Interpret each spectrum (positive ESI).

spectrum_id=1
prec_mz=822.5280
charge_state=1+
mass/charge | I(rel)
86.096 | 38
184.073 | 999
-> Tentative composition C45H77NO10P+. Retention 4.2 min. CE 30.
Assigned peaks: m/z 184.073 C5H15NO4P+

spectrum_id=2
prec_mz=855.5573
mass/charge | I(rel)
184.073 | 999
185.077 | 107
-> Tentative composition C46H81NO11P+. The selected precursor is its M+1 isotope peak. Estimated probability 0.70. Retention 4.2 min. CE 30.

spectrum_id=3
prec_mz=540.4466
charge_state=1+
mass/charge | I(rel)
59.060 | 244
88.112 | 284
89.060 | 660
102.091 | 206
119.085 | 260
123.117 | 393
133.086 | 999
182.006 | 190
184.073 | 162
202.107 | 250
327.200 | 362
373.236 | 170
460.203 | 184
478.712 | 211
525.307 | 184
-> Ion formula C28H62NO8+; adduct and structure open. Class: Organooxygen compounds. This scan alone may not settle the call. Estimated probability 0.97. The spectrum may be mixed. Retention 4.2 min. CE 30.
Assigned peaks: m/z 119.085 C9H11+; m/z 123.117 C9H15+; m/z 184.073 C9H12O4+•; m/z 202.107 C9H16NO4+; m/z 327.200 C14H31O8+

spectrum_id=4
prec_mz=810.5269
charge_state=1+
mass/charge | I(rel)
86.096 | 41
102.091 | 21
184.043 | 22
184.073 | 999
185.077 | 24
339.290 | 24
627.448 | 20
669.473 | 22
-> Ion C44H77NO10P+, likely [M+H]+ of C44H76NO10P; structure open. Class: Glycerophospholipids. Estimated probability 0.88. Retention 4.2 min. CE 30.
Possible structures (probability): CCCCCCCCCCCCCCCC(=O)OCC(COP(=O)([O-])OCC[N+](C)(C)C)OC(=O)CCCC=CCC1C=CC(=O)C1=CC1OC1CCCCC as [M+H]+ (4%); CCCCCC=CC=CC(=O)CCCCCCCC(=O)OC(COC(=O)CCCCCCCCc1oc(CCC)c(C)c1C)COP(=O)(O)OCC[N+](C)(C)C as [M+H]+ (3%); CCC=CCC(O)C=CC=CCCCCCCCC(=O)OC(COC(=O)CCCCCCCCc1oc(CCC)c(C)c1C)COP(=O)(O)OCC[N+](C)(C)C as [M+H]+ (3%); CCC=CCC(O)C=CC=CCCCCCCCC(=O)OCC(COP(=O)(O)OCC[N+](C)(C)C)OC(=O)CCCCCCCCc1oc(CCC)c(C)c1C as [M+H]+ (3%); something else (87%)
Assigned peaks: m/z 86.096 C5H12N+; m/z 184.073 C5H15NO4P+

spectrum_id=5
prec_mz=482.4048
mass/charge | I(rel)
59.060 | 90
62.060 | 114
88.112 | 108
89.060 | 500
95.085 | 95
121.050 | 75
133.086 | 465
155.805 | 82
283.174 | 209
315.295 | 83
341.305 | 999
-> Ion C25H56NO7+, likely [M+NH4]+ of C25H52O7; structure open. Estimated probability 0.80. The spectrum may be mixed. Retention 4.2 min. CE 30.
Possible structures for C25H52O7 [M+NH4]+ (probability): CCCCCCCCCCCCCOCCOCCOCCOCCOCCOCCO (30%); CCCCCCCCCCCC(C)OCCOCCOCCOCCOCCOCCO (in silico) (6%); something else (64%)
Assigned peaks: m/z 95.085 C7H11+; m/z 121.050 C4H9O4+; m/z 283.174 C12H27O7+ (loss of C13H29N)

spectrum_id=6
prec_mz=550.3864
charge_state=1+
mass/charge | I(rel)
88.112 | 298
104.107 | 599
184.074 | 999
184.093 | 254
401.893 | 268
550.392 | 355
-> Ion C28H57NO7P+, likely [M+H]+ of C28H56NO7P; structure open. Class: Glycerophospholipids. Estimated probability 0.90. The spectrum may be mixed. Retention 4.2 min. CE 30.
Assigned peaks: m/z 88.112 C5H14N+; m/z 104.107 C5H14NO+; m/z 184.074 C5H15NO4P+; m/z 550.392 C28H57NO7P+ (precursor)

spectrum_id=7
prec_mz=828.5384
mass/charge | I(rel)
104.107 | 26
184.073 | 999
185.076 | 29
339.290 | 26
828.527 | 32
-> [M+H]+ of C44H78NO11P; a weak lead is CCCCCC=CCC1C(=CC2OC2CCCC(=O)OC(COC(=O)CCCCCCCCCCCCCCC)COP(=O)([O-])OCC[N+](C)(C)C)C(=O)CC1O or something close to it. Class: Glycerophospholipids. Estimated probability 0.50. Retention 4.2 min. CE 30.
Possible structures for C44H78NO11P [M+H]+ (probability): CCCCCC=CCC1C(=CC2OC2CCCC(=O)OC(COC(=O)CCCCCCCCCCCCCCC)COP(=O)([O-])OCC[N+](C)(C)C)C(=O)CC1O (41%); CCCCCCC=CCCCCCCCC(=O)OCC(COP(=O)([O-])OCC[N+](C)(C)C)OC(=O)CCCC=CCC1C(=O)CC(O)C1C=CC(O)CCCCC (3%); something else (56%)
Assigned peaks: m/z 184.073 C5H15NO4P+; m/z 828.527 C44H79NO11P+ (precursor)

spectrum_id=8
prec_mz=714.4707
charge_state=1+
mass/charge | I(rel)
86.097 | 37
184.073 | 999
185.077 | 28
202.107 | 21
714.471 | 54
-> Likely the lipid PS 32:2 (C38H70NO10P, [M+H-H2O]+). This scan alone may not settle the call. Estimated probability 0.70. Retention 4.2 min. CE 30.
Assigned peaks: m/z 184.073 C5H15NO4P+; m/z 714.471 C38H69NO9P+ (precursor)

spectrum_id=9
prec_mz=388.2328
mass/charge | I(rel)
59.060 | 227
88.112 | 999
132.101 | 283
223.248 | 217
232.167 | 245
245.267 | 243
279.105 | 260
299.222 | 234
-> Tentative composition C19H34NO7+. Another ion of the same compound would help confirm this. Estimated probability 0.72. The spectrum may be mixed. Retention 4.2 min. CE 30.
Assigned peaks: m/z 88.112 C5H14N+; m/z 132.101 C6H14NO2+; m/z 299.222 C17H31O4+ (loss of C2H3NO3)

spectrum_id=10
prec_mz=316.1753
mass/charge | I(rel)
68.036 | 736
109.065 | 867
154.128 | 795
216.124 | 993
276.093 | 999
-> Ion formula C15H26NO6+; adduct and structure open. This scan alone may not settle the call. The spectrum may be mixed. Retention 4.2 min. CE 30.

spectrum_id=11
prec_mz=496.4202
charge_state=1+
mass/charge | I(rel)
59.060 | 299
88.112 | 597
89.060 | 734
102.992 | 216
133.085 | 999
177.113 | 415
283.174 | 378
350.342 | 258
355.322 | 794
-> Tentative composition C26H58NO7+. Estimated probability 0.68. The spectrum may be mixed. Retention 4.2 min. CE 30.
Assigned peaks: m/z 283.174 C12H27O7+; m/z 350.342 C23H44NO+ (loss of C3H14O6)

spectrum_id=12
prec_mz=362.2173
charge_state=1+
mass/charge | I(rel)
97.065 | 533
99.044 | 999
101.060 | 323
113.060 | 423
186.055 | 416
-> Tentative composition C17H32NO7+. Estimated probability 0.71. Retention 4.3 min. CE 30.
Assigned peaks: m/z 97.065 C6H9O+; m/z 99.044 C5H7O2+; m/z 101.060 C5H9O2+; m/z 113.060 C6H9O2+; m/z 186.055 C11H8NO2+ (loss of C6H24O5)

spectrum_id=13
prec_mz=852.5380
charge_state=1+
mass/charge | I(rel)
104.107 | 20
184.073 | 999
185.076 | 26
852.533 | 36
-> Tentative composition C46H79NO11P+. Class: Glycerophospholipids. Estimated probability 0.81. Retention 4.3 min. CE 30.
Assigned peaks: m/z 184.073 C5H15NO4P+; m/z 852.533 C46H79NO11P+ (precursor)

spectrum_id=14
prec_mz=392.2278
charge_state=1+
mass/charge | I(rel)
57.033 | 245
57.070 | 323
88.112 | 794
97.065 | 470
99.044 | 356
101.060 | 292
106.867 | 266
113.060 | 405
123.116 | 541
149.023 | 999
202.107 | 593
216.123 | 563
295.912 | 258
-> Tentative composition C18H34NO8+. This scan alone may not settle the call. Estimated probability 0.78. The spectrum may be mixed. Retention 4.3 min. CE 30.
Assigned peaks: m/z 57.033 C3H5O+; m/z 57.070 C4H9+; m/z 88.112 C5H14N+; m/z 97.065 C6H9O+; m/z 99.044 C5H7O2+; m/z 101.060 C5H9O2+; m/z 113.060 C6H9O2+; m/z 123.116 C9H15+; m/z 149.023 C8H5O3+; m/z 202.107 C9H16NO4+ (loss of C9H18O4); m/z 216.123 C10H18NO4+ (loss of C8H16O4)

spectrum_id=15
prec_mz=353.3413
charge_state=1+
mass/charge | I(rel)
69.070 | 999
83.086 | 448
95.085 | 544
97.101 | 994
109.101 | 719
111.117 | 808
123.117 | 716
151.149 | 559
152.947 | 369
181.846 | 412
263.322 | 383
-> Ion C23H45O2+, likely [M+H]+ of C23H44O2; structure open. Estimated probability 0.72. The spectrum may be mixed. Retention 4.3 min. CE 30.
Assigned peaks: m/z 69.070 C5H9+; m/z 83.086 C6H11+; m/z 95.085 C7H11+; m/z 97.101 C7H13+; m/z 109.101 C8H13+; m/z 111.117 C8H15+; m/z 123.117 C9H15+; m/z 151.149 C11H19+

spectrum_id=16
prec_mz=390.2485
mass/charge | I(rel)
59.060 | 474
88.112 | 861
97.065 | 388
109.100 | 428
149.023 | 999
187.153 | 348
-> Tentative composition C19H36NO7+. This scan alone may not settle the call. Estimated probability 0.77. Retention 4.3 min. CE 30.
Assigned peaks: m/z 88.112 C5H14N+; m/z 97.065 C6H9O+; m/z 109.100 C8H13+; m/z 149.023 C8H5O3+

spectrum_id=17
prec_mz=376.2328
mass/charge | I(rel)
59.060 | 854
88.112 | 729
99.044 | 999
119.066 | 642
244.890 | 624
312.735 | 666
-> Tentative composition C18H34NO7+. This scan alone may not settle the call. Much of the strong signal is not assigned to this ion. Retention 4.3 min. CE 30.

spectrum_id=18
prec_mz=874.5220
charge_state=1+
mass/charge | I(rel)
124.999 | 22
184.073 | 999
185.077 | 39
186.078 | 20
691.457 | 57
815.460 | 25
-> Tentative composition C46H78NNaO11P+. Class: Glycerophospholipids. Another ion of the same compound would help confirm this. Estimated probability 0.79. Retention 4.3 min. CE 30.
Assigned peaks: m/z 691.457 C43H63O7+ (loss of C3H15NNaO4P)

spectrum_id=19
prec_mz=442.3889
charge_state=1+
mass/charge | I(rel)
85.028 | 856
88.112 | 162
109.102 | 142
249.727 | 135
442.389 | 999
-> A weak lead: CAR 19:0, C26H51NO4, [M+H]+. Estimated probability 0.62. Retention 4.3 min. CE 30.
Assigned peaks: m/z 85.028 C4H5O2+; m/z 88.112 C5H14N+; m/z 109.102 C8H13+; m/z 442.389 C26H52NO4+ (precursor)

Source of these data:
Organism: Caenorhabditis elegans
Mass spectrometer: Thermo Orbitrap ID-X Tribrid
Method: positive mode lipidomics, C18
Medium: NGM plates with OP50, 51 mM NaCl
Genotype: wild type
Material: whole worms (day 1 adults)
Time: day 1 adult
Sample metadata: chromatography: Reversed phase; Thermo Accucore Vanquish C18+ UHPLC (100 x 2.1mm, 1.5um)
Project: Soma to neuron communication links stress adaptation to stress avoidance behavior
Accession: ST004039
